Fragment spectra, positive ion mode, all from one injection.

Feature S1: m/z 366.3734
284.296 53 C18H38NO+ (C6H10 lost)
285.299 10
366.374 100 C24H48NO+ precursor
Interpretation: Likely N-cyclohexyloctadecanamide, CCCCCCCCCCCCCCCCCC(=O)NC1CCCCC1 or a close isomer (C24H47NO, [M+H]+). Estimated probability 0.76. Retention 13.7 min.
Chance of each structure for C24H47NO [M+H]+: N-cyclohexyloctadecanamide, CCCCCCCCCCCCCCCCCC(=O)NC1CCCCC1: 76% | something else: 24%

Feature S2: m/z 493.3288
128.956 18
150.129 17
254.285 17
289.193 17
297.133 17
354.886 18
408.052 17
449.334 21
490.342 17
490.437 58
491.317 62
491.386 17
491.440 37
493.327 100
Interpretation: Mass differences fit CO2 to 449.334. By mass alone: 150.129 C10H16N+. Retention 12.8 min.

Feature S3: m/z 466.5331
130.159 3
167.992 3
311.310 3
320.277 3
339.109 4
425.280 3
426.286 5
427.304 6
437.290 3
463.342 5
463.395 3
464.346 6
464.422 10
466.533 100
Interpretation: Tentative composition C32H68N+. This scan alone may not settle the call. Retention 13.1 min.

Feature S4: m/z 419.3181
127.148 11 C9H19+
149.024 100 C8H5O3+
149.089 5
150.025 17
167.033 20 C8H7O4+
226.953 9
227.139 5
228.160 5
275.170 5
293.171 11 C17H25O4+ (C9H18 lost)
349.184 7
415.990 5
417.319 10
417.376 5
Interpretation: Ion C26H43O4+, likely [M+H]+ of C26H42O4; structure open. Class: Benzene and substituted derivatives. Estimated probability 0.83. Retention 13.6 min.
Chance of each structure for C26H42O4 [M+H]+: bis(4,6-dimethylheptan-2-yl) benzene-1,2-dicarboxylate, CC(C)CC(C)CC(C)OC(=O)c1ccccc1C(=O)OC(C)CC(C)CC(C)C: 9% | Di(2,6-dimethyl-4-heptyl) phthalate, CC(C)CC(CC(C)C)OC(=O)c1ccccc1C(=O)OC(CC(C)C)CC(C)C: 5% | bis(7-methyloctan-2-yl) benzene-1,2-dicarboxylate, CC(C)CCCCC(C)OC(=O)c1ccccc1C(=O)OC(C)CCCCC(C)C: 4% | something else: 82%

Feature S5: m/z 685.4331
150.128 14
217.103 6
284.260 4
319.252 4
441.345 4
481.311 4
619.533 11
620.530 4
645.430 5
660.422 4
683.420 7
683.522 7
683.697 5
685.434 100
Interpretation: Tentative composition C42H63NaO4P+. This ion alone may not settle the call. Retention 13.2 min.

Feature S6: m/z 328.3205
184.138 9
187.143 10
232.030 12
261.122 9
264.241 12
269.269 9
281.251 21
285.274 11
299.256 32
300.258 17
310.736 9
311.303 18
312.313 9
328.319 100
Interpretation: Tentative composition C20H42NO2+. This scan alone may not settle the call. Retention 12.2 min.

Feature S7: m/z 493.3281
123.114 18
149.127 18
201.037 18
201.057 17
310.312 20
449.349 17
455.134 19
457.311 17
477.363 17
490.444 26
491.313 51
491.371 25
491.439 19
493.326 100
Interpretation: Not annotated. Retention 12.8 min.

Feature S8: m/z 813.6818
125.000 6 C2H6O4P+
184.074 100
185.076 10
477.334 5 C25H50O6P+
813.681 32 C47H94N2O6P+ precursor
Interpretation: Ion C47H94N2O6P+, likely [M+H]+ of C47H93N2O6P; structure open. Class: Sphingolipids. Estimated probability 0.89. Retention 13.1 min.

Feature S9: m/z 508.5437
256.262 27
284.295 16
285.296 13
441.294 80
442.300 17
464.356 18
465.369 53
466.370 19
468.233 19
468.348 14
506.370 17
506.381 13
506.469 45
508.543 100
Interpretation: Tentative composition C34H70NO+. This scan alone may not settle the call. Much of the strong signal is not assigned to this ion. Retention 13.8 min.

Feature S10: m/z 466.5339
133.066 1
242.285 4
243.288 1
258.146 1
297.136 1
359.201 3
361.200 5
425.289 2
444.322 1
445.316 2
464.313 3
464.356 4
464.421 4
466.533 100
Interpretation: Tentative composition C32H68N+. This scan alone may not settle the call. Retention 13.2 min.

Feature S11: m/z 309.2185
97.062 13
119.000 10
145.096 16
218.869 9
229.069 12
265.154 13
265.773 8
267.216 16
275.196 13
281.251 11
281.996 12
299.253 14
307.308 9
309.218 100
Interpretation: Tentative composition C20H30NaO+. This ion alone may not settle the call. Retention 12.2 min.

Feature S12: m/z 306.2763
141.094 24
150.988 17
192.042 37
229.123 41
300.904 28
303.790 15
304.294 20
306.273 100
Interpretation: Tentative composition C18H37NNaO+. This ion alone may not settle the call. Retention 12.7 min.

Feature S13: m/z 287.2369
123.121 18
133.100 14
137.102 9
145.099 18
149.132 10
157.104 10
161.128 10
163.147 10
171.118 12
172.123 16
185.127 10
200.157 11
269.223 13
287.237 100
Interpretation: Tentative composition C20H31O+. Retention 12.4 min.

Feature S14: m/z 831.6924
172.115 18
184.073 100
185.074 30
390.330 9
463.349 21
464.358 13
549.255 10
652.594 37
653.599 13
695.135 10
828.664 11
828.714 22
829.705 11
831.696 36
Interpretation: A weak lead: SM 42:1;O3, C47H95N2O7P, [M+H]+. This scan alone may not settle the call. Estimated probability 0.62. Retention 12.5 min.

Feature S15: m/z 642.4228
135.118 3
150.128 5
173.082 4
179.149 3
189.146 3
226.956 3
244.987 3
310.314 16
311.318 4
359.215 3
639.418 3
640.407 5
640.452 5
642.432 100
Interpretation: By mass alone: 150.128 C10H16N+, 135.118 C10H15+. Retention 13.0 min.

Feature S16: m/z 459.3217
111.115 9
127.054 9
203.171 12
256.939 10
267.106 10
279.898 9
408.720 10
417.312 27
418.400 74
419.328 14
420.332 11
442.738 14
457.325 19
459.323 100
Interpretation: Mass differences fit C2H2O to 417.312. By mass alone: 111.115 C8H15+. Retention 13.5 min.

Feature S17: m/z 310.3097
100.075 8 C5H10NO+
116.106 11 C6H14NO+ (C14H26 lost)
121.099 8
153.068 7
154.134 8
173.099 7
205.104 8
228.231 79 C14H30NO+ (C6H10 lost)
241.220 7
261.208 8
261.263 6
262.261 8
302.366 7
310.309 100 C20H40NO+ precursor
Interpretation: Ion C20H40NO+, likely [M+H]+ of C20H39NO; structure open. This scan alone may not settle the call. Estimated probability 0.74. Retention 12.4 min.

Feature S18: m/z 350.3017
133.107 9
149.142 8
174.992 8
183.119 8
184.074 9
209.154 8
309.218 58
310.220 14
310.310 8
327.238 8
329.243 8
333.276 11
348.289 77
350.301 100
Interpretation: Tentative composition C20H41NNaO2+. This ion alone may not settle the call. Retention 12.4 min.

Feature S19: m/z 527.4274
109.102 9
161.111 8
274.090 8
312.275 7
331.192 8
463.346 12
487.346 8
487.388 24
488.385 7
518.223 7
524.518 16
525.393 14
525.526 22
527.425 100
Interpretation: By mass alone: 109.102 C8H13+. Retention 13.7 min.

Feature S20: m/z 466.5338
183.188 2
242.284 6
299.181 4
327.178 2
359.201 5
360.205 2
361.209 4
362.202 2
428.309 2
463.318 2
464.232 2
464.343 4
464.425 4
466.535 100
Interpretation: Tentative composition C32H68N+. This scan alone may not settle the call. Retention 13.2 min.

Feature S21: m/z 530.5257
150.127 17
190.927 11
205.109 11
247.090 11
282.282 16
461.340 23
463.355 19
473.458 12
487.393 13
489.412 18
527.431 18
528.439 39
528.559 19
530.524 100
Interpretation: Tentative composition C34H69NNaO+. This ion alone may not settle the call. Retention 13.8 min.

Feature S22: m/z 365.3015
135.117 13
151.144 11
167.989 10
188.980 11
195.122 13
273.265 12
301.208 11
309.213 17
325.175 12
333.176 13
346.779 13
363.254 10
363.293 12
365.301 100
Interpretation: Ion formula C21H42NaO3+; adduct and structure open. This ion alone may not settle the call. Retention 12.4 min.

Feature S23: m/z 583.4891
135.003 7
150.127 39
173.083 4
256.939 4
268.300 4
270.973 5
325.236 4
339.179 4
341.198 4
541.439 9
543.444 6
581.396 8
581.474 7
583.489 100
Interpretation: Mass differences fit C3H6 to 541.439. Retention 13.8 min.

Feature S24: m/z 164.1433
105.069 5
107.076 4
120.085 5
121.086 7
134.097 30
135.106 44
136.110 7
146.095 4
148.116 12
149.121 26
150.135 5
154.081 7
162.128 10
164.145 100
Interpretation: Ion formula C11H18N+; adduct and structure open. This scan alone may not settle the call. Retention 13.0 min.

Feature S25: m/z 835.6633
146.983 19
184.075 35
359.015 9
652.600 47
653.598 19
654.607 12
776.589 14 C44H84NNaO6P+ (C3H9N lost)
777.594 13 C43H83N2NaO6P+ (C4H10 lost)
778.604 13 C44H86NNaO6P+ (C3H7N lost)
831.679 11
832.701 8
833.652 13
833.692 13
835.664 100 C47H93N2NaO6P+ precursor
Interpretation: Tentative composition C47H93N2NaO6P+. This scan alone may not settle the call. Estimated probability 0.71. Retention 12.5 min.

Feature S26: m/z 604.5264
185.126 1
209.188 1
216.939 1
236.964 1
282.277 3 C18H36NO+
323.257 17
324.258 3
392.882 1
396.984 1
492.138 1
541.179 1
602.425 2
602.502 2
604.527 100 C36H71NNaO4+ precursor
Interpretation: A weak lead: Cer 36:1;O3, C36H71NO4, [M+Na]+. This ion alone may not settle the call. Estimated probability 0.66. Retention 12.3 min.

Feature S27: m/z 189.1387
106.908 6
134.095 34 C9H12N+ (C3H5N lost)
135.108 6
145.089 8
147.086 6
148.114 6
149.120 50
158.103 6
159.090 7 C10H11N2+ (C2H6 lost)
160.113 6 C11H14N+ (CH3N lost)
174.115 8
187.124 7
187.189 9
189.138 100 C12H17N2+ precursor
Interpretation: Ion C12H17N2+, likely [M+H]+ of C12H16N2; structure open. Estimated probability 0.76. Retention 13.4 min.
Chance of each structure for C12H16N2 [M+H]+: Ipidacrine, Nc1c2c(nc3c1CCC3)CCCC2: 22% | something else: 78%

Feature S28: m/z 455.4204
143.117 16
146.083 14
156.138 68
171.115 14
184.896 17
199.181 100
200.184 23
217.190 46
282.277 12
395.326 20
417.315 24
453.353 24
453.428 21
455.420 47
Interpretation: Formula candidates: C27H55N2O3+ (48% of fragment height). Retention 13.8 min.

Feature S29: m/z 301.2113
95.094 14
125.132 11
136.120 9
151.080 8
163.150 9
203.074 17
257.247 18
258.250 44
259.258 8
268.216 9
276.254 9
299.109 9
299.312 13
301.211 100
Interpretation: By mass alone: 163.150 C12H19+, 125.132 C9H17+. Retention 12.4 min.

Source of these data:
Sample origin: Streptococcus pneumoniae
MS platform: maXis
Run details: material: biofilm extract
Study: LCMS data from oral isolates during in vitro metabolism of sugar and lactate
Tags: oral bacteria
